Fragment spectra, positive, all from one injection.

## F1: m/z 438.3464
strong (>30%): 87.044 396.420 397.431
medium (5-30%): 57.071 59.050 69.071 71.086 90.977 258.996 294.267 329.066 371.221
By mass alone: 87.044 C4H7O2+, 71.086 C5H11+, 69.071 C5H9+, 59.050 C3H7O+, 57.071 C4H9+. Formula: undetermined. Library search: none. tR 6.5 min.

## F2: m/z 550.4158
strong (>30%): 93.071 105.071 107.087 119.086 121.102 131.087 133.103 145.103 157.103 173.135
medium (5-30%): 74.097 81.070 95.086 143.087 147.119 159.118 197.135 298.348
By mass alone: 119.086 C9H11+, 105.071 C8H9+, 95.086 C7H11+, 93.071 C7H9+, 81.070 C6H9+, 74.097 C4H12N+. Formula: undetermined. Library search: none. tR 6.3 min.

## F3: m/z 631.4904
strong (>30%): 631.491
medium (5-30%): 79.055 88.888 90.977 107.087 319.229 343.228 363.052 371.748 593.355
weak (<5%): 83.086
Ion formula probably C39H67O6+. Another ion of the same compound would help confirm this. tR 6.5 min.

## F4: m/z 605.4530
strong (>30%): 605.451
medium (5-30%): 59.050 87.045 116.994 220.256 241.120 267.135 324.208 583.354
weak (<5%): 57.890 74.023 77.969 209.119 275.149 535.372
By mass alone: 87.045 C4H7O2+, 74.023 C2H4NO2+, 59.050 C3H7O+. Tentative formulas, best first: C35H61N2O6+ 0.19. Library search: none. tR 6.4 min.

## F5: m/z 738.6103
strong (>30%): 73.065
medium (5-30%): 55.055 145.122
By mass alone: 73.065 C4H9O+, 55.055 C4H7+. Formula: undetermined. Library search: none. tR 6.1 min.

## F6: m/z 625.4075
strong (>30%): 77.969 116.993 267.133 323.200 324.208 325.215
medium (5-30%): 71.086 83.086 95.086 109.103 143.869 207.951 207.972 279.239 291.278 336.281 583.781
By mass alone: 95.086 C7H11+, 83.086 C6H11+, 71.086 C5H11+. Formula: undetermined. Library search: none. tR 6.1 min.

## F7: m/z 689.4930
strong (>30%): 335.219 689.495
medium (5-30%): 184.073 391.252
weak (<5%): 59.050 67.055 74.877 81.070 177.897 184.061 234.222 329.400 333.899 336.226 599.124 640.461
By mass alone: 81.070 C6H9+, 67.055 C5H7+, 59.050 C3H7O+. Formula: undetermined. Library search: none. tR 5.9 min.

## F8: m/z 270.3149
strong (>30%): 57.070 [C4H9+] 135.003 270.314 [C18H40N+ precursor]
medium (5-30%): 71.086 [C5H11+] 85.102 [C6H13+] 203.067
weak (<5%): 60.045 85.921 85.968 90.088 95.086 162.999 164.817 177.166 234.878 254.248
Composition C18H40N+; not identified further. This scan alone may not settle the call. tR 6.5 min.

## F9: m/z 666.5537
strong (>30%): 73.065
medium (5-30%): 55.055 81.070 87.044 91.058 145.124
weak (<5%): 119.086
By mass alone: 87.044 C4H7O2+, 81.070 C6H9+, 73.065 C4H9O+, 55.055 C4H7+. Tentative formulas, best first: C36H76NO9+ 0.14. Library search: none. tR 5.9 min.

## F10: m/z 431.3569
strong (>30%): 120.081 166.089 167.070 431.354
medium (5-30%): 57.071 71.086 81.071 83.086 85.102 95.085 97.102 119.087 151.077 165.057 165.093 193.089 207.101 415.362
By mass alone: 120.081 C8H10N+, 97.102 C7H13+, 95.085 C7H11+, 85.102 C6H13+, 83.086 C6H11+, 81.071 C6H9+, 71.086 C5H11+, 57.071 C4H9+. Often a marker: 120.081 (phenylalanine immonium); isomers are possible. Formula: undetermined. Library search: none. tR 5.8 min.

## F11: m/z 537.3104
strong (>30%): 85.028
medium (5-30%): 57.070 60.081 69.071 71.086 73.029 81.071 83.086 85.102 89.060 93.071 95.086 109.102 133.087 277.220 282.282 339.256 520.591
By mass alone: 133.087 C6H13O3+, 109.102 C8H13+, 95.086 C7H11+, 93.071 C7H9+, 89.060 C4H9O2+, 85.102 C6H13+, 85.028 C4H5O2+, 83.086 C6H11+, 81.071 C6H9+, 73.029 C3H5O2+, 71.086 C5H11+, 69.071 C5H9+, 60.081 C3H10N+, 57.070 C4H9+. Often a marker: 85.028 (the acylcarnitine marker); isomers are possible. Formula: undetermined. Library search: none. tR 5.8 min.

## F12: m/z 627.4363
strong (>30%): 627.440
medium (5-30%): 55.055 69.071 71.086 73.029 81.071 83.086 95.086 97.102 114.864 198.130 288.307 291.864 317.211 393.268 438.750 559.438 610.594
By mass alone: 97.102 C7H13+, 95.086 C7H11+, 83.086 C6H11+, 81.071 C6H9+, 73.029 C3H5O2+, 71.086 C5H11+, 69.071 C5H9+, 55.055 C4H7+. Formula: undetermined. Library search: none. tR 6.5 min.

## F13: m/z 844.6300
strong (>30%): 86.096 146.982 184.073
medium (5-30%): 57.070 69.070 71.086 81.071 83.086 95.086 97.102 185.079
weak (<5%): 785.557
By mass alone: 97.102 C7H13+, 95.086 C7H11+, 86.096 C5H12N+, 83.086 C6H11+, 81.071 C6H9+, 71.086 C5H11+, 69.070 C5H9+, 57.070 C4H9+. Formula: undetermined. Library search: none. tR 5.9 min.

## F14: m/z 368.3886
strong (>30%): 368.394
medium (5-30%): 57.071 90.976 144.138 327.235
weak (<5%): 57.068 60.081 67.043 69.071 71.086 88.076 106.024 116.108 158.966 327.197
By mass alone: 88.076 C4H10NO+, 71.086 C5H11+, 69.071 C5H9+, 60.081 C3H10N+, 57.071 C4H9+. Formula: undetermined. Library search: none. tR 6.2 min.

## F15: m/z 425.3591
strong (>30%): 57.070 [C4H9+ (*CC(C)C)] 71.086 [C5H11+ (*CCC(C)C)] 85.101 [C6H13+ (*CCCC(C)C)] 155.070 [C8H11O3+]
medium (5-30%): 81.070 [C6H9+] 90.977 109.065 [C7H9O+] 127.077 409.410 425.361 [C26H49O4+ precursor]
weak (<5%): 69.070 [C5H9+] 87.044 [C4H7O2+]
Likely DINCH, CC(C)CCCCCCOC(=O)C1CCCCC1C(=O)OCCCCCCC(C)C (C26H48O4, [M+H]+). Likely class: Fatty Acyls. tR 6.3 min.
Chance of each structure for C26H48O4 [M+H]+: 0.77 DINCH, CC(C)CCCCCCOC(=O)C1CCCCC1C(=O)OCCCCCCC(C)C; 0.06 CC(C)CCCCCCCOC(=O)C1CCCCC1C(=O)OCCCCCC(C)C; 0.03 CC(C)CCCCCCCCCCOC(=O)C1CCCCC1C(=O)OCCC(C)C; 0.14 not listed

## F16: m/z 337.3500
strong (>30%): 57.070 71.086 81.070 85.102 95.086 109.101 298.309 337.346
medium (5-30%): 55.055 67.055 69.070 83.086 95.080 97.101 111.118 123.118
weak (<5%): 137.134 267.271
By mass alone: 109.101 C8H13+, 97.101 C7H13+, 95.086 C7H11+, 85.102 C6H13+, 83.086 C6H11+, 81.070 C6H9+, 71.086 C5H11+, 69.070 C5H9+, 67.055 C5H7+, 57.070 C4H9+, 55.055 C4H7+. Formula: undetermined. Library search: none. tR 6.1 min.

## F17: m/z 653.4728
strong (>30%): 317.208 [C18H30NaO3+] 653.474 [C39H66NaO6+ precursor]
medium (5-30%): 67.055 [C5H7+] 81.070 [C6H9+] 95.086 [C7H11+] 317.175 [C19H25O4+] 318.217 339.296 519.267
weak (<5%): 69.070 [C5H9+] 83.086 [C6H11+] 90.977 93.070 [C7H9+] 109.102 [C8H13+] 232.991 315.194 337.276 585.458
C39H66NaO6+; most likely C39H66O6 as [M+Na]+. No structure assigned. tR 6.5 min.

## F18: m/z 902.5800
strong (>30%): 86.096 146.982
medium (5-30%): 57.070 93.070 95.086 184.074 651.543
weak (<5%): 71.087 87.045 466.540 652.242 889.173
By mass alone: 95.086 C7H11+, 93.070 C7H9+, 86.096 C5H12N+, 57.070 C4H9+. Formula: undetermined. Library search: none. tR 6.3 min.

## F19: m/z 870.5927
strong (>30%): 86.097 [C5H12N+] 184.073
medium (5-30%): 146.984 [C4H4O4P+] 147.013 185.021 263.889 396.032 429.802 432.388 510.066
weak (<5%): 94.902
Ion formula probably C49H86NNaO8P+. tR 6.0 min.

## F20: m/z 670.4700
strong (>30%): 119.085 [C9H11+]
medium (5-30%): 120.089
weak (<5%): 333.209
Ion formula probably C40H64NO7+. tR 6.1 min.

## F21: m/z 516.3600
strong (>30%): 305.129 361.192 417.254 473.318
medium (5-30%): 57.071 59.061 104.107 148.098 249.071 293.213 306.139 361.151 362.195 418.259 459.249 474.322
By mass alone: 104.107 C5H14NO+, 59.061 C2H7N2+, 57.071 C4H9+. Often a marker: 104.107 (choline); isomers are possible. Formula: undetermined. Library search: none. tR 5.9 min.

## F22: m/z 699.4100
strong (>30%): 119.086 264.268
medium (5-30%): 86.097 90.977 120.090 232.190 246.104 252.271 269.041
By mass alone: 119.086 C9H11+, 86.097 C5H12N+. Tentative formulas, best first: C42H56FN4O2S+ 0.14. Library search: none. tR 6.4 min.

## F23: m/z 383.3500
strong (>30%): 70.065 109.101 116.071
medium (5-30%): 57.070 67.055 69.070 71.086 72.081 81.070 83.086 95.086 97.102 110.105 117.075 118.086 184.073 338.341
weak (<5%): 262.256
By mass alone: 118.086 C5H12NO2+, 116.071 C5H10NO2+, 109.101 C8H13+, 97.102 C7H13+, 95.086 C7H11+, 83.086 C6H11+, 81.070 C6H9+, 72.081 C4H10N+, 71.086 C5H11+, 70.065 C4H8N+, 69.070 C5H9+, 67.055 C5H7+, 57.070 C4H9+. Often a marker: 70.065 (proline immonium); isomers are possible. Formula: undetermined. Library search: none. tR 5.8 min.

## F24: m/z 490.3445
strong (>30%): 305.129 [C17H22O3P+] 361.192 [C21H30O3P+] 362.196 417.255 [C25H38O3P+] 473.318 [C29H46O3P+]
medium (5-30%): 57.071 [C4H9+] 249.071 306.137 [C17H23O3P+•] 418.259 474.330
Ion formula probably C29H49NO3P+. tR 5.9 min.
Chance of each structure for C29H45O3P [M+NH4]+: 0.30 bis(2,4-ditert-butylphenyl) methyl phosphite, COP(Oc1ccc(C(C)(C)C)cc1C(C)(C)C)Oc1ccc(C(C)(C)C)cc1C(C)(C)C; 0.11 CC(C)(C)c1ccc(OP(C)(=O)Oc2ccc(C(C)(C)C)cc2C(C)(C)C)c(C(C)(C)C)c1; 0.59 not listed

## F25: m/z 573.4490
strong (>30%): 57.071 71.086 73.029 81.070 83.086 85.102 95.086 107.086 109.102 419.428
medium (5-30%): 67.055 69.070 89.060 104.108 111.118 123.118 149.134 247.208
By mass alone: 123.118 C9H15+, 107.086 C8H11+, 95.086 C7H11+, 89.060 C4H9O2+, 85.102 C6H13+, 83.086 C6H11+, 81.070 C6H9+, 73.029 C3H5O2+, 71.086 C5H11+, 69.070 C5H9+, 67.055 C5H7+, 57.071 C4H9+. Often a marker: 89.060 (polyethylene glycol unit); isomers are possible. Formula: undetermined. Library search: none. tR 6.0 min.

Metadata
Species: Homo sapiens
Mass spectrometer: Q Exactive
Preparation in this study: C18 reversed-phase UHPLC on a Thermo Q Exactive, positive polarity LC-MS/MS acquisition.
Method: C18 RP-UHPLC, positive mode, Q Exactive
Material: blood plasma
Title: ONR HumanStudy
MassIVE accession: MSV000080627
